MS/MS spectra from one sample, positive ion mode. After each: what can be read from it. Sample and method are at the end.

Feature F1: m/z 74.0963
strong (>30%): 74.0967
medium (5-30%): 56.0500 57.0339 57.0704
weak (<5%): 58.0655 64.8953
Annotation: Precursor loses NH3 to 57.0704. Ion C4H12N+, likely [M+H]+ of C4H11N; structure open. Eluted at 23.0 min. CE 53.

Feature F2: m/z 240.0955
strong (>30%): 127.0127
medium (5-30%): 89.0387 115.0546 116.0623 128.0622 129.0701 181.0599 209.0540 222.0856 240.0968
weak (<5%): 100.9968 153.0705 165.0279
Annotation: Ion formula C13H17ClNO+; adduct and structure open. What was isolated is the M+2 isotope of that ion. Eluted at 22.8 min. CE 53.

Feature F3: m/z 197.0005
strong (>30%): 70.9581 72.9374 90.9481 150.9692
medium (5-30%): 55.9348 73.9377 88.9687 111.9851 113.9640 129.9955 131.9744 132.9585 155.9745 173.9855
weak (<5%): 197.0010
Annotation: Likely inorganic or metal-containing ion. Eluted at 23.0 min. CE 53.

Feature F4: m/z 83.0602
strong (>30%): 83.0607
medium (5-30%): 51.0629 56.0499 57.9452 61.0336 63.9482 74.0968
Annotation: Precursor loses HCN to 56.0499. Best ion formula, uncertain: C4H7N2+. Eluted at 22.9 min. CE 53.

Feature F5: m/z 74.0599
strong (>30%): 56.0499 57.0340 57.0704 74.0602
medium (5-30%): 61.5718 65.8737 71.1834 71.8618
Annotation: Precursor loses NH3 to 57.0340, H2O to 56.0499. Ion C3H8NO+, likely [M+H]+ of C3H7NO; structure open. The spectrum may be mixed. Eluted at 22.8 min. CE 53.
Chance of each structure for C3H7NO [M+H]+: Aminoacetone, CC(=O)CN, p=51%; not listed, p=49%

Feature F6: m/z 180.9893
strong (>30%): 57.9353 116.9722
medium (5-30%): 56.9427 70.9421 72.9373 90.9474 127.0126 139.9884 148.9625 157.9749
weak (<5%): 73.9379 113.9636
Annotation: Likely inorganic or metal-containing ion. The spectrum may be mixed. Eluted at 22.8 min. CE 53.

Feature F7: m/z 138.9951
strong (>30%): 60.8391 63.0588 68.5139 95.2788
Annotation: Likely iron adduct ion: FeC4H7N2+. A better scan would help confirm this. Eluted at 23.0 min. CE 53.

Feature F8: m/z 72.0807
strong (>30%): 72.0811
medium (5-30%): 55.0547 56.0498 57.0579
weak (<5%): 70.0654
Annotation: Precursor loses NH3 to 55.0547. Ion formula C4H10N+; adduct and structure open. Eluted at 23.0 min. CE 53.

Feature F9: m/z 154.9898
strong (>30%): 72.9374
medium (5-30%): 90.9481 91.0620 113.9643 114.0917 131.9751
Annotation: Likely inorganic or metal-containing ion. Eluted at 22.9 min. CE 53.

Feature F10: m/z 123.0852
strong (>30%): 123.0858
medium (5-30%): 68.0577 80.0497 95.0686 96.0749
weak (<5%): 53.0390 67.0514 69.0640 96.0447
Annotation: Precursor loses HCN to 96.0749. Formula: undetermined. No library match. Eluted at 22.8 min. CE 53.

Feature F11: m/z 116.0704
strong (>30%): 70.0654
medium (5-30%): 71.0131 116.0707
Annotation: Precursor loses CH2O2 to 70.0654. [M+H]+ of C5H9NO2; best candidate, uncertain: Proline, O=C(O)C1CCCN1. Class: Carboxylic acids and derivatives. Eluted at 22.9 min. CE 53.
Chance of each structure for C5H9NO2 [M+H]+: Proline, O=C(O)C1CCCN1, p=59%; not listed, p=41%

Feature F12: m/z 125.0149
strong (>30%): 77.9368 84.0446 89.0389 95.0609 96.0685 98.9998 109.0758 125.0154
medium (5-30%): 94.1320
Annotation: Precursor loses HCl to 89.0389. Ion formula C7H6Cl+; adduct and structure open. A better scan would help confirm this. Eluted at 22.9 min. CE 53.

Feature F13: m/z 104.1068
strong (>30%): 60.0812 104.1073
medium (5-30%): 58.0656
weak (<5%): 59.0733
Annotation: Precursor loses C2H6O to 58.0656. [M]+ of C5H14NO; best candidate, uncertain: Choline, C[N+](C)(C)CCO. Class: Organonitrogen compounds. Eluted at 22.9 min. CE 53.
Chance of each structure for C5H14NO [M]+: Choline, C[N+](C)(C)CCO, p=67%; not listed, p=33%

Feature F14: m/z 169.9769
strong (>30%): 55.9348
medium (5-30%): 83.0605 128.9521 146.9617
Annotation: Likely inorganic or metal-containing ion. Eluted at 22.8 min. CE 53.

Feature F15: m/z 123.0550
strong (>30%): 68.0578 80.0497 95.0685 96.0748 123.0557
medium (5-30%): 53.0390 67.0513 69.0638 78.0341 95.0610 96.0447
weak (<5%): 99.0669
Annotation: Precursor loses HCN to 96.0447, HNCO to 80.0497. Ion formula C6H7N2O+; adduct and structure open. The spectrum may be mixed. Eluted at 22.9 min. CE 53.

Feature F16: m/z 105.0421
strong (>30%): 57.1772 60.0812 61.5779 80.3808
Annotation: Ion formula C4H6N2Na+; adduct and structure open. Another ion of the same compound would help confirm this. Eluted at 22.9 min. CE 53.

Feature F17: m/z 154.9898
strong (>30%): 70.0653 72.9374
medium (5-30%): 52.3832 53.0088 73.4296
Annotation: Likely inorganic or metal-containing ion. A better scan would help confirm this. Eluted at 22.9 min. CE 53.

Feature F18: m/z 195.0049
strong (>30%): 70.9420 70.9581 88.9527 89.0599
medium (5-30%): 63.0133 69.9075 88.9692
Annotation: Likely inorganic or metal-containing ion. The spectrum may be mixed. Eluted at 22.9 min. CE 53.

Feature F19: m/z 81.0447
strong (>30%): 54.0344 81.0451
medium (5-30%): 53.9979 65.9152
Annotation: Precursor loses HCN to 54.0344. Ion C4H5N2+, likely [M+H]+ of C4H4N2; structure open. Eluted at 23.1 min. CE 53.
Chance of each structure for C4H4N2 [M+H]+: Pyrimidine, c1cncnc1, p=29%; Pyridazine, c1ccnnc1, p=7%; Pyrazine, c1cnccn1, p=7%; not listed, p=57%

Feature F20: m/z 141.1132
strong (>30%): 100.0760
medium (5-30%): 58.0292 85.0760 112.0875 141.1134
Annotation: Best ion formula, uncertain: C6H13N4+. Some main peaks are unassigned, so the spectrum may be mixed. Eluted at 23.0 min. CE 53.

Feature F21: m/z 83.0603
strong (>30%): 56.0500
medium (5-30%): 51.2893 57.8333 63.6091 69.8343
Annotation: Precursor loses HCN to 56.0500. Ion C4H7N2+, likely [M+H]+ of C4H6N2; structure open. A better scan would help confirm this. Eluted at 23.0 min. CE 53.
Chance of each structure for C4H6N2 [M+H]+: Fomepizole, Cc1cn[nH]c1, p=37%; 1-Methylimidazole, Cn1ccnc1, p=10%; 4-methylimidazole, Cc1cnc[nH]1, p=4%; not listed, p=49%

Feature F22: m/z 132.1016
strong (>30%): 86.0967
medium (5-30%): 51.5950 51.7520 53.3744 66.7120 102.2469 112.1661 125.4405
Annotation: Precursor loses CH2O2 to 86.0967. Ion C6H14NO2+, likely [M+H]+ of C6H13NO2; structure open. Class: Carboxylic acids and derivatives. A better scan would help confirm this. Eluted at 22.9 min. CE 53.
Chance of each structure for C6H13NO2 [M+H]+: Isoleucine, CCC(C)C(N)C(=O)O, p=48%; Leucine, CC(C)CC(N)C(=O)O, p=8%; Norleucine, CCCCC(N)C(=O)O, p=3%; not listed, p=41%

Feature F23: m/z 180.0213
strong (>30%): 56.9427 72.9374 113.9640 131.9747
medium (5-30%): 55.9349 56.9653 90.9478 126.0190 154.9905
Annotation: Likely inorganic or metal-containing ion. Eluted at 22.8 min. CE 53.

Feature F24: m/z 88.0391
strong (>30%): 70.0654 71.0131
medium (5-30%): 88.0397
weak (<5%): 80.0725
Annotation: Precursor loses NH3 to 71.0131. Ion formula C3H6NO2+; adduct and structure open. The spectrum may be mixed. Eluted at 23.0 min. CE 53.

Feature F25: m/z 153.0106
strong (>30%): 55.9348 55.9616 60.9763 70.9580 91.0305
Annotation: Likely inorganic or metal-containing ion. Eluted at 22.8 min. CE 53.

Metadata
Organism or sample type: Rattus norvegicus
Acquired on: Thermo Q Exactive Orbitrap
Study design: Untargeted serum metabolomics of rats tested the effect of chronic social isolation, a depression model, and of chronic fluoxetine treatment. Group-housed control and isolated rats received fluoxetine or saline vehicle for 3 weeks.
Treatment: vehicle (saline)
Time: 3 weeks treatment
Material: serum
Health: control (group housed)
Sample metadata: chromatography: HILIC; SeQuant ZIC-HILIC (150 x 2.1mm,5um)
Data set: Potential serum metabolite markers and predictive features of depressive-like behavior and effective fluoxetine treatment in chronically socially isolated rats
